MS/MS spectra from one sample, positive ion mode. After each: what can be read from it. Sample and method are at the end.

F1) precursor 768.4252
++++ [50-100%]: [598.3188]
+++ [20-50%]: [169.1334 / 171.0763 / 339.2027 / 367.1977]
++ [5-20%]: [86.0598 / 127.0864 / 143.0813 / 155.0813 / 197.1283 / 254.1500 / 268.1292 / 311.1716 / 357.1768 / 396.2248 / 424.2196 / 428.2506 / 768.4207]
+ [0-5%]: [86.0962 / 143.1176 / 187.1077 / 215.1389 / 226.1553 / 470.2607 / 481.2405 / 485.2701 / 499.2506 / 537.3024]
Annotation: By mass alone: 171.0763 C7H11N2O3+, 143.0813 C6H11N2O2+, 86.0598 C4H8NO+. No confident formula. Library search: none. RT = 3.7 min

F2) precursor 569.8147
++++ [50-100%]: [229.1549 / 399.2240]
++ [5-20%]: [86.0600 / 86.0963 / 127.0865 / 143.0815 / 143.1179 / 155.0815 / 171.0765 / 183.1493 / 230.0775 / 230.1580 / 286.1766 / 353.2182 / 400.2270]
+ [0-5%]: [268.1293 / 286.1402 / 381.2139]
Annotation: By mass alone: 171.0765 C7H11N2O3+, 143.1179 C7H15N2O+, 143.0815 C6H11N2O2+, 86.0963 C5H12N+, 86.0600 C4H8NO+. No confident formula. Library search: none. RT = 3.7 min

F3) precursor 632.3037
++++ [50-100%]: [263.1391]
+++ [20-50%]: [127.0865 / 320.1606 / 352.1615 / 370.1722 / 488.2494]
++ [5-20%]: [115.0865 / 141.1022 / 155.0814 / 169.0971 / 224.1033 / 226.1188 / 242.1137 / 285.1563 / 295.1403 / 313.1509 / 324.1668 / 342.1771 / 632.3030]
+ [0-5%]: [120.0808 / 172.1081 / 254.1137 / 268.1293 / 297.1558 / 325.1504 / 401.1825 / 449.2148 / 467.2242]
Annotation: By mass alone: 169.0971 C8H13N2O2+, 141.1022 C7H13N2O+, 115.0865 C5H11N2O+. Tentative formulas, best first: C28H46N3O13+ 0.12. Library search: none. RT = 3.7 min

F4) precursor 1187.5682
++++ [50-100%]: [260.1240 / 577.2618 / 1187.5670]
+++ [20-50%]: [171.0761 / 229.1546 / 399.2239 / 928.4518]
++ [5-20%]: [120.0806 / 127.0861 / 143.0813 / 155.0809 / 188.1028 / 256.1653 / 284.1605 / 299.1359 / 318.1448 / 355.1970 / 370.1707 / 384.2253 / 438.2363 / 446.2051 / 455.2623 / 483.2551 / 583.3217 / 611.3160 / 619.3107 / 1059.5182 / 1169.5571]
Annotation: Likely formula C26H39N7O9 ([2M+H]+, ion C52H79N14O18+). Another ion of the same compound would help confirm this. Confidence 0.81. RT = 3.7 min.
Peak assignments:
1187.5670 = C52H79N14O18+ precursor
1169.5571 = C52H77N14O17+ loss of H2O
370.1707 = C14H28NO10+
318.1448 = C16H20N3O4+
284.1605 = C13H22N3O4+
260.1240 = C10H18N3O5+
256.1653 = C12H22N3O3+
229.1546 = C11H21N2O3+
188.1028 = C7H14N3O3+
171.0761 = C7H11N2O3+
143.0813 = C6H11N2O2+
120.0806 = C8H10N+

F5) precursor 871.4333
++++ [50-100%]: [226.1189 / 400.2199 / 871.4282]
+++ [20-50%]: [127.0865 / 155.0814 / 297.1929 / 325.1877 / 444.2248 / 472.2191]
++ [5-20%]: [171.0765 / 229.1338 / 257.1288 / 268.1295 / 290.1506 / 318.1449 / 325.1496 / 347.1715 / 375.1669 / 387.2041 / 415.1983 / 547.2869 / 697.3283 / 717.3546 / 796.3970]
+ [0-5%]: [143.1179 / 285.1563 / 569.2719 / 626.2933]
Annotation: By mass alone: 171.0765 C7H11N2O3+. No confident formula. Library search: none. RT = 3.8 min

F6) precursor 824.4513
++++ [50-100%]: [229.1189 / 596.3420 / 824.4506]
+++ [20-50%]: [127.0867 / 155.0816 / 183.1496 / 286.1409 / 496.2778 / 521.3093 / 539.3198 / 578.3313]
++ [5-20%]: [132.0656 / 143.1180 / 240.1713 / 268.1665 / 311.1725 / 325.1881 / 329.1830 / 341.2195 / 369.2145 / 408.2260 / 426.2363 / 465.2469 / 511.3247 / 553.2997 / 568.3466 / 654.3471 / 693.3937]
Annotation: Likely formula C37H61N9O12 ([M+H]+, ion C37H62N9O12+). Confidence 0.80. RT = 3.7 min.
Peak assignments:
824.4506 = C37H62N9O12+ precursor
268.1665 = C13H22N3O3+
240.1713 = C12H22N3O2+
183.1496 = C10H19N2O+
143.1180 = C7H15N2O+
132.0656 = C5H10NO3+

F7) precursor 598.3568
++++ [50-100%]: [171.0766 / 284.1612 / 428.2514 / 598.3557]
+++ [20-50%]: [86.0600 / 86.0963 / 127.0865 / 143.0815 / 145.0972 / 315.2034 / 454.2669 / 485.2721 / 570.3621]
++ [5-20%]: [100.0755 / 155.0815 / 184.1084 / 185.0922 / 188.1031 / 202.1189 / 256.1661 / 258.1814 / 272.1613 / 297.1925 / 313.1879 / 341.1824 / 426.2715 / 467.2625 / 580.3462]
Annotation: Likely formula C27H47N7O8 ([M+H]+, ion C27H48N7O8+). Confidence 0.80. RT = 3.7 min.
Peak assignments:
598.3557 = C27H48N7O8+ precursor
580.3462 = C27H46N7O7+ loss of H2O
570.3621 = C26H48N7O7+ loss of CO
485.2721 = C21H37N6O7+
454.2669 = C21H36N5O6+
428.2514 = C19H34N5O6+
426.2715 = C20H36N5O5+
341.1824 = C15H25N4O5+
315.2034 = C14H27N4O4+
313.1879 = C14H25N4O4+
297.1925 = C14H25N4O3+
258.1814 = C12H24N3O3+
256.1661 = C12H22N3O3+
202.1189 = C8H16N3O3+
188.1031 = C7H14N3O3+
185.0922 = C8H13N2O3+
184.1084 = C8H14N3O2+
171.0766 = C7H11N2O3+
145.0972 = C6H13N2O2+
143.0815 = C6H11N2O2+
100.0755 = C5H10NO+
86.0963 = C5H12N+
86.0600 = C4H8NO+

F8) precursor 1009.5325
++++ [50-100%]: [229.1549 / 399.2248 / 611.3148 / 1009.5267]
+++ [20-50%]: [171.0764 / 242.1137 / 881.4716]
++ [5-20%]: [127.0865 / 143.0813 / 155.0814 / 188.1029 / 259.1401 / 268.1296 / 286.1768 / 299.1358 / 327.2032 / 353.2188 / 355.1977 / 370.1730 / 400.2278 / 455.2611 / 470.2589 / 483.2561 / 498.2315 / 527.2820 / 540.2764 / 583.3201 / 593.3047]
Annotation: By mass alone: 171.0764 C7H11N2O3+, 143.0813 C6H11N2O2+. No confident formula. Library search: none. RT = 3.8 min

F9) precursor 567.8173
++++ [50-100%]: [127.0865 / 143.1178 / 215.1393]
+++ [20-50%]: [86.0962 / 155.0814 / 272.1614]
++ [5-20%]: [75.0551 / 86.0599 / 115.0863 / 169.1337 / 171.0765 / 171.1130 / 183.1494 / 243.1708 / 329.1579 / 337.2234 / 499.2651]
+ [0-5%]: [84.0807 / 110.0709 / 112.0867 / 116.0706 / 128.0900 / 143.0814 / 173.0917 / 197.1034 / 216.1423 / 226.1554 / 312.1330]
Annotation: By mass alone: 171.1130 C8H15N2O2+, 171.0765 C7H11N2O3+, 169.1337 C9H17N2O+, 143.1178 C7H15N2O+, 115.0863 C5H11N2O+, 86.0962 C5H12N+, 86.0599 C4H8NO+, 75.0551 C2H7N2O+. Possible markers: 86.0962 (leucine or isoleucine immonium). No confident formula. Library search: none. RT = 3.7 min

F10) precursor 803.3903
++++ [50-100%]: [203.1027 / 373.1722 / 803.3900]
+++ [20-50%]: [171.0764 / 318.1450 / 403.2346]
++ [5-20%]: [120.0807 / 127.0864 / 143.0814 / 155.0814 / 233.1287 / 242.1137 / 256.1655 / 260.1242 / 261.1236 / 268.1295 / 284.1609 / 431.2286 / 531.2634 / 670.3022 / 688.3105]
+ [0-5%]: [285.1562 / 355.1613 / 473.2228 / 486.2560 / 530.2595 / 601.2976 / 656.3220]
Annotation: By mass alone: 171.0764 C7H11N2O3+, 143.0814 C6H11N2O2+, 120.0807 C8H10N+. No confident formula. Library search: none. RT = 3.7 min

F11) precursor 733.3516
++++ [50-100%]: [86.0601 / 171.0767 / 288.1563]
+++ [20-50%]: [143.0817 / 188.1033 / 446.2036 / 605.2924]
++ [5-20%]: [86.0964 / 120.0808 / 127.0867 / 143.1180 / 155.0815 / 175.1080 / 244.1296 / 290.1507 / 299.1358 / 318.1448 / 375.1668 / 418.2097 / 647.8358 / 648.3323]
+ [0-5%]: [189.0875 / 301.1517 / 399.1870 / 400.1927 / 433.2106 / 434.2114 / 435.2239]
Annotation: By mass alone: 171.0767 C7H11N2O3+, 143.1180 C7H15N2O+, 143.0817 C6H11N2O2+, 120.0808 C8H10N+, 86.0964 C5H12N+, 86.0601 C4H8NO+. Possible markers: 86.0964 (leucine or isoleucine immonium). No confident formula. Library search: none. RT = 3.7 min

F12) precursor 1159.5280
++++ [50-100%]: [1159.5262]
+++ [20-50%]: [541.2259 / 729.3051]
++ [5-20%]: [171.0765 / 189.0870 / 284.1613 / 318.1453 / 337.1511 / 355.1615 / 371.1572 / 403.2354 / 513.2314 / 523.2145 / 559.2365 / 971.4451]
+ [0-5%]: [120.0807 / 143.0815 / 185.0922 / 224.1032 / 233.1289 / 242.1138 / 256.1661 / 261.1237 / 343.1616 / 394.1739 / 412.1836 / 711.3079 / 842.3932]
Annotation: By mass alone: 171.0765 C7H11N2O3+, 143.0815 C6H11N2O2+, 120.0807 C8H10N+. No confident formula. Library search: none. RT = 3.8 min

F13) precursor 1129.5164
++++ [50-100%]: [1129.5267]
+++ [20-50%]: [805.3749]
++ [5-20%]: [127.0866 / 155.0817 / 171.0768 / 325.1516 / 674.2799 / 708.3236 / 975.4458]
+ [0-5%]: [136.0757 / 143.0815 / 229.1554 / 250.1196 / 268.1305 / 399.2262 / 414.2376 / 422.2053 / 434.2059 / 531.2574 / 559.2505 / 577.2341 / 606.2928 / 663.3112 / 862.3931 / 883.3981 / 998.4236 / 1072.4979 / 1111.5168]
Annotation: By mass alone: 171.0768 C7H11N2O3+, 143.0815 C6H11N2O2+, 136.0757 C8H10NO+. No confident formula. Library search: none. RT = 3.7 min

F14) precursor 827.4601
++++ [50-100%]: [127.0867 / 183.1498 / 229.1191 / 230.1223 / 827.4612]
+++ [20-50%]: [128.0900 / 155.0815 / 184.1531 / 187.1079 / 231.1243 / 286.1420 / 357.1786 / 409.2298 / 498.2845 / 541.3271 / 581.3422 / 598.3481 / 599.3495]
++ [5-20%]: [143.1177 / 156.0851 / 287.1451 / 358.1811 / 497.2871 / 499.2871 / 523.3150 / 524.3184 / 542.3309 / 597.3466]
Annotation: By mass alone: 143.1177 C7H15N2O+. No confident formula. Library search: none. RT = 3.8 min

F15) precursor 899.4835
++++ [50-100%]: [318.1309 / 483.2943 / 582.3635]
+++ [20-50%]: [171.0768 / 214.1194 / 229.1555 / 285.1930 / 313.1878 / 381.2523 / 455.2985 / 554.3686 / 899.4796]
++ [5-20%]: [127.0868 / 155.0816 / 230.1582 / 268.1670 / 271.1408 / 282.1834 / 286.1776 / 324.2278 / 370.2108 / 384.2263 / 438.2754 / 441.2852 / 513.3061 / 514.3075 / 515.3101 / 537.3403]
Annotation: By mass alone: 171.0768 C7H11N2O3+. No confident formula. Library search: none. RT = 3.7 min

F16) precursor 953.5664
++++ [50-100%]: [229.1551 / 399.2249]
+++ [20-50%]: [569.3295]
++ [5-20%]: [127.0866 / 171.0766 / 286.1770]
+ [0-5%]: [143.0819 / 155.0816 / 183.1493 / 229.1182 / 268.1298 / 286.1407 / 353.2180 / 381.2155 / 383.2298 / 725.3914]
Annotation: By mass alone: 171.0766 C7H11N2O3+. No confident formula. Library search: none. RT = 3.8 min

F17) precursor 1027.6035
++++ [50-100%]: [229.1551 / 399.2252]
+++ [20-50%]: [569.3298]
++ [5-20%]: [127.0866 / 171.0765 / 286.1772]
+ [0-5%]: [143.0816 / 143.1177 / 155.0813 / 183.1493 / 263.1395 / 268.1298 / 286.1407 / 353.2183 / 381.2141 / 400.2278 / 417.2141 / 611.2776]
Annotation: By mass alone: 171.0765 C7H11N2O3+. No confident formula. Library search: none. RT = 3.8 min

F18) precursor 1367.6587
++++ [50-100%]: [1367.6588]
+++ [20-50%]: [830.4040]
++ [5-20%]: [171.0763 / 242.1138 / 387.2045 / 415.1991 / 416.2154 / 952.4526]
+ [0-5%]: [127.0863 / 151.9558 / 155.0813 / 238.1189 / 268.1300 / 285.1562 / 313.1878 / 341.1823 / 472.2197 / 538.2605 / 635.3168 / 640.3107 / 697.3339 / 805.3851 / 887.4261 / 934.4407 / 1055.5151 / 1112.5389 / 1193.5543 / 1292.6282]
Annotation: Likely formula C29H48N6O12 ([2M+Na]+, ion C58H96N12NaO24+). Another ion of the same compound would help confirm this. Confidence 0.85. RT = 3.7 min.
Peak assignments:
1367.6588 = C58H96N12NaO24+ precursor
242.1138 = C10H16N3O4+
238.1189 = C11H16N3O3+
171.0763 = C7H11N2O3+

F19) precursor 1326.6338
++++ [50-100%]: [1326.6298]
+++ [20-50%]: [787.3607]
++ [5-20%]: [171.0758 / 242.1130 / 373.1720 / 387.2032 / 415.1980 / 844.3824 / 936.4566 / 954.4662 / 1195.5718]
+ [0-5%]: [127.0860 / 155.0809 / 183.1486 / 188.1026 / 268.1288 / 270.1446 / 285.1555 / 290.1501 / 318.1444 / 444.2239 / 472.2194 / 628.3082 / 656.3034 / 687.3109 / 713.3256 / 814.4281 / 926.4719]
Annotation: By mass alone: 171.0758 C7H11N2O3+. No confident formula. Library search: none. RT = 3.7 min

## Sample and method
Organism or sample type: Burkholderia
Acquired on: Orbitrap ID-X
Preparation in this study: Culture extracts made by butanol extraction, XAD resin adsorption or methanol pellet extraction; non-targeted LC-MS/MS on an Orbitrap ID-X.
Run details: method: Orbitrap ID-X LC-MS/MS; extract: XAD resin; medium: 2S4G
Dataset: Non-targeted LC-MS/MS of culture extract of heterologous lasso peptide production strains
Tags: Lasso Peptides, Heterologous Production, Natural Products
